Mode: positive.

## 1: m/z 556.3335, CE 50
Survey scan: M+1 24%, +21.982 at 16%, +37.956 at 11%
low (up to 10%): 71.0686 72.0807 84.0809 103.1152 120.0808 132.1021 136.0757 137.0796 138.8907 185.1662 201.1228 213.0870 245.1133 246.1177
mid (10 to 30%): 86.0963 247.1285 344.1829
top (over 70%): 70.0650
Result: Fragment formulas: 247.1285 C10H19N2O5+, 120.0808 C8H10N+, 86.0963 C5H12N+, 70.0650 C4H8N+. C26H46N5O8+; most likely C26H45N5O8 as [M+H]+. No structure assigned. tR 6.2 min.

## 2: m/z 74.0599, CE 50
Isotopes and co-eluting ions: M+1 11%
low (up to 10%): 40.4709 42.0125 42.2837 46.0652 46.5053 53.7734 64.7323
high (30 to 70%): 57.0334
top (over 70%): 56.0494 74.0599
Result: Precursor loses NH3 to 57.0334, H2O to 56.0494. The ion is C3H8NO+. May be an in-source fragment. tR 6.2 min.

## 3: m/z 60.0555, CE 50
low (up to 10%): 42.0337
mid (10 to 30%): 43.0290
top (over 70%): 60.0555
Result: Precursor loses NH3 to 43.0290. The ion is CH6N3+. May be an in-source fragment. tR 6.3 min.

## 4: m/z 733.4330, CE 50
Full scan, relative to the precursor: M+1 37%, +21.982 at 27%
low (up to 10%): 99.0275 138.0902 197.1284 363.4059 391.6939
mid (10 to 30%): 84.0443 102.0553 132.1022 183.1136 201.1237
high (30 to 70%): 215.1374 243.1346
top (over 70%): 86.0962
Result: Low-mass fragments fit 132.1022 C6H14NO2+, 102.0553 C4H8NO2+, 86.0962 C5H12N+, 84.0443 C4H6NO+. Commonly read as 86.0962 (leucine or isoleucine immonium), 84.0443 (glutamate or glutamine fragment), though other structures fit. Formula: undetermined. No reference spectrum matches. tR 6.3 min.

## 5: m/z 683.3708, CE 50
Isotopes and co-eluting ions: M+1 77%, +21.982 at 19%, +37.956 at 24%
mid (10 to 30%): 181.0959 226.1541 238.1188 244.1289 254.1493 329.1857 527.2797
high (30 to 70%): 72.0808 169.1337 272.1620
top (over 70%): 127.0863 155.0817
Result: Low-mass fragments fit 169.1337 C9H17N2O+, 155.0817 C7H11N2O2+, 127.0863 C6H11N2O+, 72.0808 C4H10N+. Formula: undetermined. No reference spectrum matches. tR 6.3 min.

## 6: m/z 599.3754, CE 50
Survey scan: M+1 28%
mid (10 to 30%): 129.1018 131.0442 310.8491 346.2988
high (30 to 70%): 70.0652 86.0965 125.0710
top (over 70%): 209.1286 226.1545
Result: Low-mass fragments fit 129.1018 C6H13N2O+, 125.0710 C6H9N2O+, 86.0965 C5H12N+, 70.0652 C4H8N+. Commonly read as 86.0965 (leucine or isoleucine immonium), 70.0652 (proline immonium), though other structures fit. Tentative formulas, best first: C28H51N6O8+ 0.44. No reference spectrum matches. tR 6.3 min.

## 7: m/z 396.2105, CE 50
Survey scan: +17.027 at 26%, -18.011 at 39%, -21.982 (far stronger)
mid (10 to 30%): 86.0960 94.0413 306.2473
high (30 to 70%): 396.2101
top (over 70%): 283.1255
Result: C17H31N3NaO6+; most likely C17H31N3O6 as [M+Na]+. No structure assigned. This scan alone may not settle the call. tR 6.3 min.

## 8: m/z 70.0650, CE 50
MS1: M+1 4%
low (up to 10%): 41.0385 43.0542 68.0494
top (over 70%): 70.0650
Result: Precursor loses HCN to 43.0542. The ion is C4H8N+. May be an in-source fragment. tR 6.3 min.

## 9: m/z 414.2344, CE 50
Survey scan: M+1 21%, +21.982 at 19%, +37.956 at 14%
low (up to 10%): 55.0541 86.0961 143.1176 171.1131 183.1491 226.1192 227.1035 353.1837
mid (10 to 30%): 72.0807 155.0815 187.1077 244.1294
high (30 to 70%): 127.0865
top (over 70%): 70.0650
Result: Tentatively CC(N)C(=O)NC(C(=O)NCC(=O)N1CCCC1C(=O)NC(C)C(=O)O)C(C)C or a related isomer (C18H31N5O6, [M+H]+). Class: Polypeptides. tR 6.3 min.
Ranked candidates for C18H31N5O6 [M+H]+: CC(N)C(=O)NC(C(=O)NCC(=O)N1CCCC1C(=O)NC(C)C(=O)O)C(C)C 39%; CC(NC(=O)C1CCCN1C(=O)CNC(=O)C(C)NC(=O)C(N)C(C)C)C(=O)O (in silico) 3%; not listed 58%

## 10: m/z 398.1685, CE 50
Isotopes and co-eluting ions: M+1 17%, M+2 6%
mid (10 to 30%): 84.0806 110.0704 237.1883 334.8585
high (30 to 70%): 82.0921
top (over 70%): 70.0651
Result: Tentatively Glu-Val-Leu, CC(C)CC(NC(=O)C(NC(=O)C(N)CCC(=O)O)C(C)C)C(=O)O or a related isomer (C16H29N3O6, [M+K]+). This ion alone may not settle the call. tR 6.3 min.

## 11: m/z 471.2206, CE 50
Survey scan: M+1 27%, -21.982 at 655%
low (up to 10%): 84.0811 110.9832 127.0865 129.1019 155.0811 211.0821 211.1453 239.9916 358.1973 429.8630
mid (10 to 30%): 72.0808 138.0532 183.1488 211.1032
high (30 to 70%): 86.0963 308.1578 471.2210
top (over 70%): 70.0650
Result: C22H32N4NaO6+; most likely C22H32N4O6 as [M+Na]+. No structure assigned. Class: Polypeptides. tR 6.3 min.

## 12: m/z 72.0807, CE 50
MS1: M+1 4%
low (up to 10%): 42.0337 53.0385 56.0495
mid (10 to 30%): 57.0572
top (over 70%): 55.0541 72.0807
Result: Precursor loses NH3 to 55.0541. The ion is C4H10N+. tR 6.3 min.

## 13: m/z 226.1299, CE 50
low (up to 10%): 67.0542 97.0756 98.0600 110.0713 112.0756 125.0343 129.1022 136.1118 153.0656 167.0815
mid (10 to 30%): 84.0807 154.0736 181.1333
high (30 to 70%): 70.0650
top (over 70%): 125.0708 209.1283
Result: Low-mass fragments fit 125.0708 C6H9N2O+, 84.0807 C5H10N+, 70.0650 C4H8N+. Commonly read as 84.0807 (lysine or pipecolate immonium), 70.0650 (proline immonium), though other structures fit. Formula: undetermined. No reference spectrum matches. The spectrum may be mixed. tR 6.3 min.

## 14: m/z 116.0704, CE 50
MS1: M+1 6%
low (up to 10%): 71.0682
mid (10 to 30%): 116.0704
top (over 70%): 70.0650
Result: Precursor loses CH2O2 to 70.0650. The ion is C5H10NO2+. May be an in-source fragment. tR 6.3 min.

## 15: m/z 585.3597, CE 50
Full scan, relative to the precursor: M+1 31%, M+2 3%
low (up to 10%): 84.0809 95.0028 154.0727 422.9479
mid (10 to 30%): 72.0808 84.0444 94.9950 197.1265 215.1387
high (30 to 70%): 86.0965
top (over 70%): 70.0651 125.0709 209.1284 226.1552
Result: Tentative formulas, best first: C27H49N6O8+ 0.58. Top candidate: [M+H]+ of C27H48N6O8. Assuming C27H49N6O8+: peaks explained: 226.1552 C11H20N3O2+, 209.1284 C11H17N2O2+. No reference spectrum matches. tR 6.3 min.

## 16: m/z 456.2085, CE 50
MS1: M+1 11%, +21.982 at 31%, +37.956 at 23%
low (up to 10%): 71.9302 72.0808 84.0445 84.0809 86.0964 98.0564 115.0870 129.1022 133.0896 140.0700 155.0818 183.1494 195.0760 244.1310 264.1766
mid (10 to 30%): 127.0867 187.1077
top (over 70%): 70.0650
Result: Best ion formula, uncertain: C19H30N5O8+. tR 6.3 min.

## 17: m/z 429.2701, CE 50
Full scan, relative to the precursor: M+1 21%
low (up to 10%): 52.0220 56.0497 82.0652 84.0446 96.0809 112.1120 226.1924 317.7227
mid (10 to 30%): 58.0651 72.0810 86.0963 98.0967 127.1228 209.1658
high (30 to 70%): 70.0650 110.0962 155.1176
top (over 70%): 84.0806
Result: Tentatively H-Pro-Val-OH, CC(C)C(NC(=O)C1CCCN1)C(=O)O or a related isomer (C10H18N2O3, [2M+H]+). This ion alone may not settle the call. tR 6.3 min.

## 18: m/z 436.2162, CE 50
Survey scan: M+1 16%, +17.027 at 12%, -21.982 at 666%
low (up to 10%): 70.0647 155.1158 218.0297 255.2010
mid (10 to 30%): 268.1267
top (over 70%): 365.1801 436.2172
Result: Best ion formula, uncertain: C18H31N5NaO6+. tR 6.3 min.

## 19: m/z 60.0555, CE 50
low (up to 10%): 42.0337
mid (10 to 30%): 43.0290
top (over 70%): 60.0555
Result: Precursor loses NH3 to 43.0290. Tentatively Guanidine, N=C(N)N or a related isomer (CH5N3, [M+H]+). tR 6.3 min.
Ranked candidates for CH5N3 [M+H]+: Guanidine, N=C(N)N 46%; not listed 54%

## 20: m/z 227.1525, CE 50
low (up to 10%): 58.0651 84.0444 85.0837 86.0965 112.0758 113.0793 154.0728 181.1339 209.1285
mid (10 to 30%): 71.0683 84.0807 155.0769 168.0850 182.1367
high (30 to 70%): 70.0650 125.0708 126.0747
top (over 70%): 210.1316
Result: Low-mass fragments fit 84.0807 C5H10N+, 70.0650 C4H8N+. Commonly read as 84.0807 (lysine or pipecolate immonium), 70.0650 (proline immonium), though other structures fit. Formula: undetermined. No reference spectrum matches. The spectrum may be mixed. tR 6.3 min.

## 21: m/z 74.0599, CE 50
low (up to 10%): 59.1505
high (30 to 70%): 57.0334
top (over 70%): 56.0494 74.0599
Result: Precursor loses NH3 to 57.0334, H2O to 56.0494. Fragment formulas: 57.0334 C3H5O+, 56.0494 C3H6N+. The ion is C3H8NO+. May be an in-source fragment. tR 6.3 min.

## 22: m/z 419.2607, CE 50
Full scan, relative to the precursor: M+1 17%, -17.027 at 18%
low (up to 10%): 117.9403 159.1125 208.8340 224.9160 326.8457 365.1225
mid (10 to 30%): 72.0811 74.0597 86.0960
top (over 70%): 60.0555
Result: Tentative formulas, best first: C17H35N6O6+ 0.90. Top candidate: [M+H]+ of C17H34N6O6. Assuming C17H35N6O6+: fragments: 159.1125 C7H15N2O2+, 86.0960 C5H12N+, 74.0597 C3H8NO+, 72.0811 C4H10N+. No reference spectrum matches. tR 6.3 min.

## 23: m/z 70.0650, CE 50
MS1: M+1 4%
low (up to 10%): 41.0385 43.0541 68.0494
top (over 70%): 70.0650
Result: Precursor loses HCN to 43.0541. The ion is C4H8N+. tR 6.4 min.

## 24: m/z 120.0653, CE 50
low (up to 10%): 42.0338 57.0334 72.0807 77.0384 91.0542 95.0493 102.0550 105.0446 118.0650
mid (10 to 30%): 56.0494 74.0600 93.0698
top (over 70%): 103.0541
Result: Assigned ions: 74.0600 C3H8NO+, 56.0494 C3H6N+. The ion is C4H10NO3+. The spectrum may be mixed. tR 6.4 min.

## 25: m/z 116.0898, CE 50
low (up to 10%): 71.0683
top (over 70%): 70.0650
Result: The ion is C5H11N2O+. Class: Carboxylic acids and derivatives. What was isolated is the M+1 isotope of that ion. The spectrum may be mixed. tR 6.4 min.

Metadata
Source: Escherichia coli
Instrument: Thermo Orbitrap Exploris 240
This injection: strain: clinical isolate; material: culture supernatant; dose: 4x MIC; time: 2 h
Title: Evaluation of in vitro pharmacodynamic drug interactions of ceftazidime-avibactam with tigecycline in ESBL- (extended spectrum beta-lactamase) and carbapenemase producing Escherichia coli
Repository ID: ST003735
